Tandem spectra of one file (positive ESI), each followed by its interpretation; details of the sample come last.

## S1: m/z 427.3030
- DOMINANT (above 50% of base peak): 427.303 [C24H43O6+ (precursor)]
- INTERMEDIATE (10-50%): 85.029 [C4H5O2+]
- MINOR (below 10%): 59.050 60.081 67.054 [C5H7+] 71.086 81.070 [C6H9+] 83.086 [C6H11+] 85.101 89.060 93.070 95.085 [C7H11+] 98.976 107.085 [C8H11+] 109.101 116.986 134.996 165.092 171.139 177.007 248.142 369.301 [C22H41O4+ (C2H2O2 lost)]
Assignment: Ion formula probably C24H43O6+. Retention 456 s.

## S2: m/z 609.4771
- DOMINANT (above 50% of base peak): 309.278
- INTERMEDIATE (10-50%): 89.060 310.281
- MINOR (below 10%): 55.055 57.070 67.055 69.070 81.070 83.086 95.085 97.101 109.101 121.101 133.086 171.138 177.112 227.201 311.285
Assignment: Ion formula probably C32H66NO9+. The selected precursor is its M+1 isotope peak. Retention 489 s.

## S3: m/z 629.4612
- DOMINANT (above 50% of base peak): 227.201 [C14H27O2+]
- INTERMEDIATE (10-50%): 228.205 629.460 [C33H66NaO9+ (precursor)]
- MINOR (below 10%): 50.914 57.070 [C4H9+] 59.050 [C3H7O+] 71.086 73.065 81.070 83.085 85.101 87.044 89.060 95.085 95.943 97.101 109.101 163.011 227.178 521.347 535.859
Assignment: Tentatively CCCCCCCCCCCC(=O)OCCOCCOCCOCCOCCOCCOCCOCCCCCCC or a related isomer (C33H66O9, [M+Na]+). Retention 541 s.
Structure candidates for C33H66O9 [M+Na]+, most likely first: CCCCCCCCCCCC(=O)OCCOCCOCCOCCOCCOCCOCCOCCCCCCC (63%) | none of these (37%)

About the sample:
Organism or sample type: Homo sapiens
Instrument: Q Exactive
Study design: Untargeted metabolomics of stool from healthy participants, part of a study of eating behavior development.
Run details: clinical group: healthy; extract: ethanol-water (9:1); method: C18 RP-UHPLC, Q Exactive, positive mode; material: stool
Project: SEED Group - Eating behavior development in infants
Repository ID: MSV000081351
